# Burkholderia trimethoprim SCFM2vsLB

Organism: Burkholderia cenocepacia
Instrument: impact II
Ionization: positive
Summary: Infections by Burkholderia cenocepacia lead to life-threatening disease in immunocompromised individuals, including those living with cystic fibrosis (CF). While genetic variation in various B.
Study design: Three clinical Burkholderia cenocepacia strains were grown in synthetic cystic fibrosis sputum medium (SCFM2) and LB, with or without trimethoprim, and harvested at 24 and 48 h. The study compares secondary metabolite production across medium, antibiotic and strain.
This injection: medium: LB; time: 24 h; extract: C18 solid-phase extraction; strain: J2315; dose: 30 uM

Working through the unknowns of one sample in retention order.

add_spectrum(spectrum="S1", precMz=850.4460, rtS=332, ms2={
    850.445: (100, "C42H60N9O10+ (precursor)"),
    257.128: 95,
    201.138: (48, "C13H17N2+"),
    229.133: (42, "C14H17N2O+"),
    230.113: 39,
    411.203: 32,
    349.224: 17,
    132.081: (13, "C9H10N+"),
    530.298: 12,
    593.346: 11,
    377.218: 8,
    183.149: (7, "C10H19N2O+"),
    621.340: 7,
    264.135: 6
})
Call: Tentative composition C42H60N9O10+.

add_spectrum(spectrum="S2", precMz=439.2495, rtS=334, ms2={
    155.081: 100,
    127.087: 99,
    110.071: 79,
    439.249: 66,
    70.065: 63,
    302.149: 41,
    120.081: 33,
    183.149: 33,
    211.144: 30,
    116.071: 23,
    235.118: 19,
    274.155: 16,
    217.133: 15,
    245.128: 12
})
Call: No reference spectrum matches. No formula scored well. By mass alone: 116.071 C5H10NO2+, 70.065 C4H8N+. Possible markers: 70.065 (proline immonium).

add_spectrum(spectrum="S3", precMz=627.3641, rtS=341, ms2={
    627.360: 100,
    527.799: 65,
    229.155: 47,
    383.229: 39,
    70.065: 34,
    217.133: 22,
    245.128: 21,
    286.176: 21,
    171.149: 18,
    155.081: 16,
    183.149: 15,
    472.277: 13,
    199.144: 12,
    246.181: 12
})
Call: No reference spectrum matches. No formula scored well. By mass alone: 70.065 C4H8N+. Possible markers: 70.065 (proline immonium).

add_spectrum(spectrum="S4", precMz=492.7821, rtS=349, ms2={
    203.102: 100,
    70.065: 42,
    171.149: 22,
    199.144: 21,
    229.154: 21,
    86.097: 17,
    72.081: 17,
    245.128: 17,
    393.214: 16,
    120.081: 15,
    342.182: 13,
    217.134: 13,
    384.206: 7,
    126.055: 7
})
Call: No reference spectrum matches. No formula scored well. By mass alone: 86.097 C5H12N+, 72.081 C4H10N+, 70.065 C4H8N+. Possible markers: 86.097 (leucine or isoleucine immonium), 70.065 (proline immonium).

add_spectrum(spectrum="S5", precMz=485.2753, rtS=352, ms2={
    201.138: (100, "C13H17N2+"),
    132.081: (94, "C9H10N+"),
    485.276: (75, "C26H37N4O5+ (precursor)"),
    257.129: (59, "C15H17N2O2+"),
    229.133: (41, "C14H17N2O+"),
    241.154: (38, "C12H21N2O3+"),
    70.065: (22, "C4H8N+"),
    185.165: (18, "C10H21N2O+"),
    86.097: (14, "C5H12N+"),
    213.160: (13, "C11H21N2O2+"),
    118.086: (12, "C5H12NO2+"),
    327.203: 11,
    245.118: (9, "C15H17O3+"),
    159.092: (8, "C10H11N2+")
})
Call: C26H37N4O5+; most likely C26H36N4O5 as [M+H]+. No structure assigned. Class: Carboxylic acids and derivatives.

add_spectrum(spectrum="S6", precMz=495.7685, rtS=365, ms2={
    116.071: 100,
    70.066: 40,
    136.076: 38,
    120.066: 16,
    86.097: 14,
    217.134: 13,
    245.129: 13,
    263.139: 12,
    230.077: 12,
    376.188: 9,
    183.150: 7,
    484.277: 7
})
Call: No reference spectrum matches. No formula scored well. By mass alone: 116.071 C5H10NO2+, 86.097 C5H12N+, 70.066 C4H8N+. Possible markers: 70.066 (proline immonium).

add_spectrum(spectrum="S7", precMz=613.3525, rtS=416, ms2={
    245.114: 100,
    613.349: (69, "C28H49N6O9+ (precursor)"),
    70.066: (56, "C4H8N+"),
    298.213: 53,
    344.181: 50,
    116.071: (47, "C5H10NO2+"),
    199.145: (46, "C10H19N2O2+"),
    201.124: (36, "C9H17N2O3+"),
    171.150: (33, "C9H19N2O+"),
    227.103: 27,
    499.293: 25,
    86.097: (24, "C5H12N+"),
    212.103: (23, "C9H14N3O3+"),
    230.114: (21, "C9H16N3O4+")
})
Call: Tentative composition C28H49N6O9+. The call may need more than this one scan.

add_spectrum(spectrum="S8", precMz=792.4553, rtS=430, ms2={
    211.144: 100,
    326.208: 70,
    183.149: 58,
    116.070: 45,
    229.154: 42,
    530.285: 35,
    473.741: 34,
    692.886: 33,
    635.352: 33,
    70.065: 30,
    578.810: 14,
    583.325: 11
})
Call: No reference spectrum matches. No formula scored well. By mass alone: 116.070 C5H10NO2+, 70.065 C4H8N+. Possible markers: 70.065 (proline immonium).

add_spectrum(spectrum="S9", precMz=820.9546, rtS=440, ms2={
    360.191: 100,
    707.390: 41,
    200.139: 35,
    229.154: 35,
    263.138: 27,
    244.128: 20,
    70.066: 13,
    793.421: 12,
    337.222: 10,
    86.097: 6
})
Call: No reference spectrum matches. No formula scored well. By mass alone: 86.097 C5H12N+, 70.066 C4H8N+.

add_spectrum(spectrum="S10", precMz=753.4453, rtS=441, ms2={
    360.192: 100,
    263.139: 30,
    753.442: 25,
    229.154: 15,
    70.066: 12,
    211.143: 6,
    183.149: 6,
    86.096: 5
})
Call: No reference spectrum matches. No formula scored well. By mass alone: 86.096 C5H12N+, 70.066 C4H8N+.

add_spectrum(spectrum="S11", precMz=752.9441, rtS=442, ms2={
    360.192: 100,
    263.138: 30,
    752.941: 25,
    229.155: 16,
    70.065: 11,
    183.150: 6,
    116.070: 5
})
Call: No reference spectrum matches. No formula scored well. By mass alone: 116.070 C5H10NO2+, 70.065 C4H8N+.

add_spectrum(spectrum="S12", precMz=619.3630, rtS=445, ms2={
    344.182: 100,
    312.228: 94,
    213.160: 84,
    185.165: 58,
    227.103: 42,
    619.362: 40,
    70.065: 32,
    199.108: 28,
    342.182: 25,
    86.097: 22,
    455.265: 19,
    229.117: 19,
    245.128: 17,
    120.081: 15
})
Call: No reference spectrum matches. No formula scored well. By mass alone: 86.097 C5H12N+, 70.065 C4H8N+. Possible markers: 86.097 (leucine or isoleucine immonium), 70.065 (proline immonium).

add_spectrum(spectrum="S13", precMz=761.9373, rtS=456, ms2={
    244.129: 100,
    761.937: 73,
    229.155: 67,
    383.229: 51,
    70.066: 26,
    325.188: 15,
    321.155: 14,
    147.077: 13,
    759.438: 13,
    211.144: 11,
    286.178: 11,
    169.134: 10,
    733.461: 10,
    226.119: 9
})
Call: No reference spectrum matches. No formula scored well. By mass alone: 70.066 C4H8N+. Possible markers: 70.066 (proline immonium).

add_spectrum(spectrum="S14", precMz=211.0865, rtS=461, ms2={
    211.086: (100, "C13H11N2O+ (precursor)"),
    169.076: (50, "C11H9N2+ (C2H2O lost)"),
    193.076: (42, "C13H9N2+ (H2O lost)"),
    167.061: (11, "C11H7N2+ (C2H4O lost)"),
    70.066: 4,
    115.054: (3, "C9H7+ (C4H4N2O lost)")
})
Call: [M+H]+ of C13H10N2O; best candidate, uncertain: 1-acetyl beta carboline, CC(=O)c1nccc2c1[nH]c1ccccc12.
Chance of each structure for C13H10N2O [M+H]+: 1-acetyl beta carboline, CC(=O)c1nccc2c1[nH]c1ccccc12 (57%); 1-(9H-pyrido[3,4-b]indol-3-yl)ethanone, CC(=O)c1cc2c(cn1)[nH]c1ccccc12 (4%); none of these (39%)

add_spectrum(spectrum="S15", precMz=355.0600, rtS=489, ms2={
    355.060: (100, "C15H19N2O2S3+ (precursor)"),
    293.041: 33,
    325.013: (24, "C13H13N2O2S3+ (C2H6 lost)"),
    275.085: 18,
    307.057: (12, "C14H15N2O2S2+ (CH4S lost)"),
    241.097: 11,
    308.064: 9,
    259.054: 6,
    274.075: 4,
    97.076: (4, "C5H9N2+"),
    340.038: 3,
    229.097: 3,
    309.991: 3,
    277.011: (3, "C9H13N2O2S3+ (C6H6 lost)")
})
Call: C15H19N2O2S3+; most likely C15H18N2O2S3 as [M+H]+. No structure assigned.

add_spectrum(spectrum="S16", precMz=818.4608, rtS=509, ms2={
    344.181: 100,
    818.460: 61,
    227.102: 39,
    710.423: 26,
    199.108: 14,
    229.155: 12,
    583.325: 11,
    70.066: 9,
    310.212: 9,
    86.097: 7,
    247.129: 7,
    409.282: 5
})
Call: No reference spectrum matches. No formula scored well. By mass alone: 86.097 C5H12N+, 70.066 C4H8N+.

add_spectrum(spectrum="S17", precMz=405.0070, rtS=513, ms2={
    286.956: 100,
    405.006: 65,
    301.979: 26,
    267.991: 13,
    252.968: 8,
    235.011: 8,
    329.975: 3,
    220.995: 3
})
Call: Likely inorganic or metal-containing ion.

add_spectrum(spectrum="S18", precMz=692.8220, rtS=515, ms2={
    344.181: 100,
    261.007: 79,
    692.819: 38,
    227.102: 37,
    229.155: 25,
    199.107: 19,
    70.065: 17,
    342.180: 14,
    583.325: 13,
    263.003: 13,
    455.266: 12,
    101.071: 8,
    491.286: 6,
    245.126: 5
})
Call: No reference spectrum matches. No formula scored well. By mass alone: 101.071 C4H9N2O+, 70.065 C4H8N+. Possible markers: 70.065 (proline immonium).

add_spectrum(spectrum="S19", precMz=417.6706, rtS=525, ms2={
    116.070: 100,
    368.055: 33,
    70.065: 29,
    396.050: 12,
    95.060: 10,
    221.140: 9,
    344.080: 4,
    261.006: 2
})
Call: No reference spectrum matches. No formula scored well. By mass alone: 116.070 C5H10NO2+, 70.065 C4H8N+. Possible markers: 70.065 (proline immonium).

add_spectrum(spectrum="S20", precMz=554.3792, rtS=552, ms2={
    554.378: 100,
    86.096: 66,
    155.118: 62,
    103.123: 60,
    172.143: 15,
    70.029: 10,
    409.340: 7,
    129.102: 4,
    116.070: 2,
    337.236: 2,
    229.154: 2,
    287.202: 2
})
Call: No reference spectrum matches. Formula candidates: C29H52N3O7+, score 0.12. By mass alone: 103.123 C5H15N2+, 86.096 C5H12N+, 70.029 C3H4NO+. Possible markers: 86.096 (leucine or isoleucine immonium).

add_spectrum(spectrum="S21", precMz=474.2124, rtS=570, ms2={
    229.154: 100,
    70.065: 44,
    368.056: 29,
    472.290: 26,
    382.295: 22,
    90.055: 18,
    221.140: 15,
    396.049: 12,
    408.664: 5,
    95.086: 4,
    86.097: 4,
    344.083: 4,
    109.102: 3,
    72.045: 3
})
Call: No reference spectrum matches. No formula scored well. By mass alone: 90.055 C3H8NO2+, 70.065 C4H8N+. Possible markers: 70.065 (proline immonium).

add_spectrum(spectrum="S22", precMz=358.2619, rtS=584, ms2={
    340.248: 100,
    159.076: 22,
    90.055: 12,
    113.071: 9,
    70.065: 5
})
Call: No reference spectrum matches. No formula scored well. By mass alone: 113.071 C5H9N2O+, 90.055 C3H8NO2+.

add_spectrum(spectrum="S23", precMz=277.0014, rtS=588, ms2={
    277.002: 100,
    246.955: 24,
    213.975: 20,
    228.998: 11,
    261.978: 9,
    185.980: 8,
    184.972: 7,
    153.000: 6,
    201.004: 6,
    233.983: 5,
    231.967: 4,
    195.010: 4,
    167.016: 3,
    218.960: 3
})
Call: Likely iron adduct ion: FeC11H11NO4+.

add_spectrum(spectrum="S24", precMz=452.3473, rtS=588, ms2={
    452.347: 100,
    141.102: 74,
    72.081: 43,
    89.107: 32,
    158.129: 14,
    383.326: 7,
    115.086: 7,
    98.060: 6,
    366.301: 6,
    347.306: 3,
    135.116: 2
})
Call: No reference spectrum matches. Formula candidates: C25H46N3O4+, score 0.23. By mass alone: 115.086 C5H11N2O+, 89.107 C4H13N2+, 72.081 C4H10N+.

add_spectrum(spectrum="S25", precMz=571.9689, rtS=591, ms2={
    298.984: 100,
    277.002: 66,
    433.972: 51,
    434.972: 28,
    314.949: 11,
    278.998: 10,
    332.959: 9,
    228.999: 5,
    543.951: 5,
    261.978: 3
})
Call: Likely inorganic or metal-containing ion.

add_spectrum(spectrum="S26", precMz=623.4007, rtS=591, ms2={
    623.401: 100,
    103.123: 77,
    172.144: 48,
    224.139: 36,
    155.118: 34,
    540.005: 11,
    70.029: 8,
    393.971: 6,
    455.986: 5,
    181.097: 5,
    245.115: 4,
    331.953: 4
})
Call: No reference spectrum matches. No formula scored well. By mass alone: 103.123 C5H15N2+, 70.029 C3H4NO+.

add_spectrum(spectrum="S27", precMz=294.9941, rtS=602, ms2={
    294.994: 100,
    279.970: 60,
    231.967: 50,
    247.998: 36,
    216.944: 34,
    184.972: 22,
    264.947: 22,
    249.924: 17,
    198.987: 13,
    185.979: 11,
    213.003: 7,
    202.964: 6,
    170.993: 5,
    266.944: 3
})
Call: Likely inorganic or metal-containing ion.

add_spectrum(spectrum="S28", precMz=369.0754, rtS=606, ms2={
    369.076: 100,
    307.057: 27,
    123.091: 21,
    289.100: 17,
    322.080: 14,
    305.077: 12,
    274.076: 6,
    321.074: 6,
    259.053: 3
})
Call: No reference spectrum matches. Formula candidates: C15H17N2O7S+, score 0.16. Precursor loses CH4S to 321.074.

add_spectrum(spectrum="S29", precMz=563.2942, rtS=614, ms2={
    563.294: (100, "C28H40N6NaO5+ (precursor)"),
    487.278: 14,
    344.182: 10,
    70.065: (7, "C4H8N+"),
    459.285: 7,
    199.144: 7,
    120.081: (5, "C8H10N+"),
    227.102: 5
})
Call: Tentative composition C28H40N6NaO5+.
